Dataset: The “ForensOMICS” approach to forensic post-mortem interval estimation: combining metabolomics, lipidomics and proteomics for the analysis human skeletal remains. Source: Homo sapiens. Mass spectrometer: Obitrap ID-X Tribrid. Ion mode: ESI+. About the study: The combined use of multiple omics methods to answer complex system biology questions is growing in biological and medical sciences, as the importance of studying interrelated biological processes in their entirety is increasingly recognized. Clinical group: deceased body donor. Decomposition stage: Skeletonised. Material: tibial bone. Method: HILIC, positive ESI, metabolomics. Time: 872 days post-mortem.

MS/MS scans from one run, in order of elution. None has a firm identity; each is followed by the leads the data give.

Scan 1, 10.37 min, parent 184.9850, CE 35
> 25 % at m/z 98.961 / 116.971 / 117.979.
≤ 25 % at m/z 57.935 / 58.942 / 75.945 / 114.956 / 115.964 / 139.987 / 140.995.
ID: Reads as inorganic or metal-containing ion. Confidence 0.80.

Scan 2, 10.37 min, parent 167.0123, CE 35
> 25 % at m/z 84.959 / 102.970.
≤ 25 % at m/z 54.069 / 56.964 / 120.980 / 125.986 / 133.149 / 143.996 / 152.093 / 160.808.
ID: Likely calcium adduct ion: CaC5H7N2O2+. Confidence 0.75.

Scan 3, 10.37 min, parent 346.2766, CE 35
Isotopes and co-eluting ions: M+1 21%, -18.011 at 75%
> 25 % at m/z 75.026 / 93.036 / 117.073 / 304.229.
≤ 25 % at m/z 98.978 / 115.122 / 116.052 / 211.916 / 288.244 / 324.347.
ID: Formula candidates: C19H40NO2S+ (score 0.57, explains 62%). Top candidate: [M+H]+ of C19H39NO2S. Assuming C19H40NO2S+: fragments: 304.229 C16H34NO2S+, 117.073 C6H13S+, 116.052 C5H10NS+, 93.036 C3H9OS+, 75.026 C3H7S+. Mass differences fit C3H6 to 304.229.

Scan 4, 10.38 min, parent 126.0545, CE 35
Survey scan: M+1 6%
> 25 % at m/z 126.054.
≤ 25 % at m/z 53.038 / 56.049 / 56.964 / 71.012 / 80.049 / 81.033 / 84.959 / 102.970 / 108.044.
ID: C6H8NO2+; most likely C6H7NO2 as [M+H]+. No structure assigned. Confidence 0.80.
Peak formulas, by exact mass: 53.038 = C4H5+ loss of C2H3NO2; 56.049 = C3H6N+ loss of C3H2O2; 71.012 = C3H3O2+ loss of C3H5N; 80.049 = C5H6N+ loss of CH2O2; 81.033 = C5H5O+ loss of CH3NO; 108.044 = C6H6NO+ loss of H2O; 126.054 = precursor
Ranked candidates for C6H7NO2 [M+H]+: 7-methyl-4H-1,4-oxazepin-5-one, CC1=CC(=O)NC=CO1 (9%); 2-methyl-4H-1,4-oxazepin-5-one, CC1=CNC(=O)C=CO1 (6%); Cc1occc(=O)c1N (in silico) (4%); 2-methyl-1,4-oxazepin-6-ol, CC1=CN=CC(O)=CO1 (3%); Cc1c(N)occc1=O (in silico) (3%); something else (75%)

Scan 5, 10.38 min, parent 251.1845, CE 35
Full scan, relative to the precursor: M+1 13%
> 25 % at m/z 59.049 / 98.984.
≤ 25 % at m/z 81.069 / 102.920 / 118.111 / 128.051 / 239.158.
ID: Best ion formula, uncertain: C12H27O5+. This scan alone may not settle the call. Some main peaks are unassigned, so the spectrum may be mixed.

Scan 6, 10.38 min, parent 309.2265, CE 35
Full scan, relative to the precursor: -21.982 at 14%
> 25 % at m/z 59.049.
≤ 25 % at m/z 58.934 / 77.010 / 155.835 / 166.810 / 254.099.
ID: Best ion formula, uncertain: C15H33O6+. This scan alone may not settle the call. Some main peaks are unassigned, so the spectrum may be mixed.

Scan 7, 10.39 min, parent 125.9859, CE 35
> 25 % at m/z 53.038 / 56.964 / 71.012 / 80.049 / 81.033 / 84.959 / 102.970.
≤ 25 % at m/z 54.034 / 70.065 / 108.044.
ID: Likely calcium adduct ion: CaC3H4NO2+. Confidence 0.65. The spectrum may be mixed.

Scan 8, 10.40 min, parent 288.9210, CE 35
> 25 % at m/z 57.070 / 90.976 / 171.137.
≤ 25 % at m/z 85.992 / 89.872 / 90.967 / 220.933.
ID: Not annotated.

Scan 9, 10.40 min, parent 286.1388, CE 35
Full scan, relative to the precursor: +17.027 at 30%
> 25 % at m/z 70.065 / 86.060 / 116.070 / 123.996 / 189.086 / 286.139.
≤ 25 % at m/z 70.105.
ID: Tentatively O=C(O)CNC(=O)C1CC(O)CN1C(=O)C1CCCN1 or a related isomer (C12H19N3O5, [M+H]+). Confidence 0.68.
Peak formulas, by exact mass: 70.065 = C4H8N+; 86.060 = C4H8NO+; 116.070 = C5H10NO2+ loss of C7H10N2O3; 189.086 = C7H13N2O4+ loss of C5H7NO; 286.139 = precursor
Ranked candidates for C12H19N3O5 [M+H]+: O=C(O)CNC(=O)C1CC(O)CN1C(=O)C1CCCN1 (68%); something else (32%)

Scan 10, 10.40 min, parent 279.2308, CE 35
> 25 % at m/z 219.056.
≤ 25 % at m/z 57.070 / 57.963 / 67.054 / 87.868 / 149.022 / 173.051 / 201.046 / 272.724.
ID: Ion formula C18H31O2+; adduct and structure open. This ion alone may not settle the call. Some main peaks are unassigned, so the spectrum may be mixed. The spectrum may be mixed.

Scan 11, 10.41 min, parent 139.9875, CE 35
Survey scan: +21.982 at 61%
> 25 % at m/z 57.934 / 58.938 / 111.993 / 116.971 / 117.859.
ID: Reads as inorganic or metal-containing ion. Confidence 0.65.

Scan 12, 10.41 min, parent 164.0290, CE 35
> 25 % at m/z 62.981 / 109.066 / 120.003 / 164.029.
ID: Reads as inorganic or metal-containing ion. This scan alone may not settle the call. Confidence 0.78.

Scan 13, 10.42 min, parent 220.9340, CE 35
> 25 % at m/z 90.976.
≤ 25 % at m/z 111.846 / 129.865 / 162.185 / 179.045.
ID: Reads as inorganic or metal-containing ion. Confidence 0.65.

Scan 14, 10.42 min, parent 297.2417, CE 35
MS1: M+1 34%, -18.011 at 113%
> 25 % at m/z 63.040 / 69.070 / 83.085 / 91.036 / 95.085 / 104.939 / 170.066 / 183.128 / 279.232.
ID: Best ion formula, uncertain: C18H33O3+.

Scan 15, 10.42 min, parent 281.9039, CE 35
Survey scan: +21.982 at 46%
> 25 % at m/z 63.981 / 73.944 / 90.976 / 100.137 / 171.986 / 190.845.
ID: Reads as inorganic or metal-containing ion. Confidence 0.65.

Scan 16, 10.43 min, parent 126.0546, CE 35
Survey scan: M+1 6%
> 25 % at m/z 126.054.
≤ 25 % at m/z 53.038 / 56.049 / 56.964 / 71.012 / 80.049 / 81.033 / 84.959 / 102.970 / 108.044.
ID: C6H8NO2+; most likely C6H7NO2 as [M+H]+. No structure assigned.

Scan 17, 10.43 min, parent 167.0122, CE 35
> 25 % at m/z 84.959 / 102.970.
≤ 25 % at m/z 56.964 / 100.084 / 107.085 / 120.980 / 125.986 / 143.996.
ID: Likely calcium adduct ion: CaC5H7N2O2+. Confidence 0.75.

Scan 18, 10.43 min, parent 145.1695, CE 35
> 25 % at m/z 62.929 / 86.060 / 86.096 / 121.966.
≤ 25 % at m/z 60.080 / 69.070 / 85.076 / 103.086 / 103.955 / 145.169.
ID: Best ion formula, uncertain: C8H21N2+. Some main peaks are unassigned, so the spectrum may be mixed. The spectrum may be mixed.

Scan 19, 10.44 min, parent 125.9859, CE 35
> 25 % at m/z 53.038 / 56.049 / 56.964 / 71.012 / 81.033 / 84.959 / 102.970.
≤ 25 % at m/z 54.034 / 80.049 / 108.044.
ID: No confident match or formula. The spectrum may be mixed.

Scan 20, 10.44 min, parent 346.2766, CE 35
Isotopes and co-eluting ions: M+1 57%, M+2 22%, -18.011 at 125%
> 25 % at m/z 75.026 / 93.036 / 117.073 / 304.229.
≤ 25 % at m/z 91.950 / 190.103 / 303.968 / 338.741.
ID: Mass differences fit C3H6 to 304.229.

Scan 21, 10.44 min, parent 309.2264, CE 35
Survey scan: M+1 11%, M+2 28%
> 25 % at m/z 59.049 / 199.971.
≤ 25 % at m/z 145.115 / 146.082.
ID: Tentatively PPG (5), CC(O)COC(C)COC(C)COC(C)COC(C)CO (C15H32O6, [M+H]+). This scan alone may not settle the call. Confidence 0.54.
Peak formulas, by exact mass: 59.049 = C3H7O+
Ranked candidates for C15H32O6 [M+H]+: PPG (5), CC(O)COC(C)COC(C)COC(C)COC(C)CO (54%); 1,2,3-Tris((1-ethoxy)ethoxy)propane, CCOC(C)OCC(COC(C)OCC)OC(C)OCC (4%); something else (42%)

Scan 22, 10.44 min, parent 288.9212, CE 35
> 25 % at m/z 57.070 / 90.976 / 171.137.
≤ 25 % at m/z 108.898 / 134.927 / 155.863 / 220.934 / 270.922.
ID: Unassigned.

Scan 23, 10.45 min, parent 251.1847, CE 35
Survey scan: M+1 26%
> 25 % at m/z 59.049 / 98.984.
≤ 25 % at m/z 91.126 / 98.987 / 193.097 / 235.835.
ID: Tentatively Tetrapropylene glycol, CC(O)COC(C)COC(C)COC(C)CO (C12H26O5, [M+H]+). This scan alone may not settle the call. Confidence 0.60.
Peak formulas, by exact mass: 59.049 = C3H7O+ loss of C9H20O4
Ranked candidates for C12H26O5 [M+H]+: Tetrapropylene glycol, CC(O)COC(C)COC(C)COC(C)CO (60%); CC(O)COC(C)COCC(C)OCC(C)O (3%); something else (37%)

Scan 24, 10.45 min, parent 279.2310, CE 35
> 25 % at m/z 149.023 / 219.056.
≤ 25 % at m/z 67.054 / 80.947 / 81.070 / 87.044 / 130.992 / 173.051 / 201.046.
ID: Best ion formula, uncertain: C18H31O2+. This ion alone may not settle the call. The spectrum may be mixed.

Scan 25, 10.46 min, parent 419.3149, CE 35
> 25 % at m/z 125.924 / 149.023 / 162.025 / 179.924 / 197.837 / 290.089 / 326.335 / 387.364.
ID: Ion formula C26H43O4+; adduct and structure open. This scan alone may not settle the call. Some main peaks are unassigned, so the spectrum may be mixed.

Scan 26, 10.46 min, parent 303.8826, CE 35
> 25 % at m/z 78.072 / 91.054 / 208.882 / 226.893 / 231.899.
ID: Reads as inorganic or metal-containing ion. Confidence 0.65. The spectrum may be mixed.

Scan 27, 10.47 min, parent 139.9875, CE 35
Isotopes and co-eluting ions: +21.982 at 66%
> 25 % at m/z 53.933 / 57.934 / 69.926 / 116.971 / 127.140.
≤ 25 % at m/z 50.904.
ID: Reads as inorganic or metal-containing ion. Confidence 0.65.

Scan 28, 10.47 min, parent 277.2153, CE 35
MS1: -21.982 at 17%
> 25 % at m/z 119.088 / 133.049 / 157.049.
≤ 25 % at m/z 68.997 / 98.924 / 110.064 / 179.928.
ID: Best ion formula, uncertain: C18H29O2+. May be an in-source fragment. Some main peaks are unassigned, so the spectrum may be mixed.

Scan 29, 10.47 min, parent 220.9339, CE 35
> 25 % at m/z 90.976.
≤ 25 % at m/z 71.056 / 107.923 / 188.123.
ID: Reads as inorganic or metal-containing ion. Confidence 0.65.

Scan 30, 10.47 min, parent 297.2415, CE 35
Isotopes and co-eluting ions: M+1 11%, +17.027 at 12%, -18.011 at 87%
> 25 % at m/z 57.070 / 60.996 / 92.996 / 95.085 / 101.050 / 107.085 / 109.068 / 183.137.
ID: Best ion formula, uncertain: C18H33O3+. Confidence 0.75.
Peak formulas, by exact mass: 57.070 = C4H9+; 95.085 = C7H11+; 107.085 = C8H11+ loss of C10H22O3; 183.137 = C11H19O2+ loss of C7H14O
Ranked candidates for C18H32O3 [M+H]+: CC(COC(=O)C(C)(C)C)C1CCC2C(O)CCCC12C (27%); CC(C)CC(=O)OCC(C)C1CCC2C(O)CCCC12C (7%); something else (66%)

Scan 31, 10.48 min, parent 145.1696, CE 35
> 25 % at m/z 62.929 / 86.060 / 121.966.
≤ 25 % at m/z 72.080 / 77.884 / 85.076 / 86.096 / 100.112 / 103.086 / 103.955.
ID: Best ion formula, uncertain: C8H21N2+. Some main peaks are unassigned, so the spectrum may be mixed. The spectrum may be mixed.

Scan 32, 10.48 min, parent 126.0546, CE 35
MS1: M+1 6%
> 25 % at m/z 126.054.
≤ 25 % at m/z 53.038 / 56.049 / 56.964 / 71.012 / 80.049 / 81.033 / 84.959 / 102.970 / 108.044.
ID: C6H8NO2+; most likely C6H7NO2 as [M+H]+. No structure assigned. Confidence 0.80.
Peak formulas, by exact mass: 53.038 = C4H5+ loss of C2H3NO2; 56.049 = C3H6N+ loss of C3H2O2; 71.012 = C3H3O2+ loss of C3H5N; 80.049 = C5H6N+ loss of CH2O2; 81.033 = C5H5O+ loss of CH3NO; 108.044 = C6H6NO+ loss of H2O; 126.054 = precursor
Ranked candidates for C6H7NO2 [M+H]+: 7-methyl-4H-1,4-oxazepin-5-one, CC1=CC(=O)NC=CO1 (9%); 2-methyl-4H-1,4-oxazepin-5-one, CC1=CNC(=O)C=CO1 (6%); Cc1occc(=O)c1N (in silico) (4%); 2-methyl-1,4-oxazepin-6-ol, CC1=CN=CC(O)=CO1 (3%); Cc1c(N)occc1=O (in silico) (3%); something else (75%)

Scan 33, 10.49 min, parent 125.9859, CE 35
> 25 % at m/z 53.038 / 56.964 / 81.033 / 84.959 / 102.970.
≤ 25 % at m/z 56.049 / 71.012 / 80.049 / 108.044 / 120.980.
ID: Likely calcium adduct ion: CaC3H4NO2+. Confidence 0.65. The spectrum may be mixed.

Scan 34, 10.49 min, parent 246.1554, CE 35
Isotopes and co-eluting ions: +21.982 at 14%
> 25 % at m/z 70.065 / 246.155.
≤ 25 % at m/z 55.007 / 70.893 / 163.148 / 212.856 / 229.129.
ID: C9H20N5O3+; most likely C9H19N5O3 as [M+H]+. No structure assigned. Class: Carboxylic acids and derivatives. This scan alone may not settle the call. Confidence 0.92.
Peak formulas, by exact mass: 70.065 = C4H8N+ loss of C5H12N4O3; 229.129 = C9H17N4O3+ loss of NH3; 246.155 = precursor
Ranked candidates for C9H19N5O3 [M+H]+: Arginylalanine, CC(NC(=O)C(N)CCCNC(=N)N)C(=O)O (38%); alanylarginine, CC(N)C(=O)NC(CCCN=C(N)N)C(=O)O (4%); something else (58%)
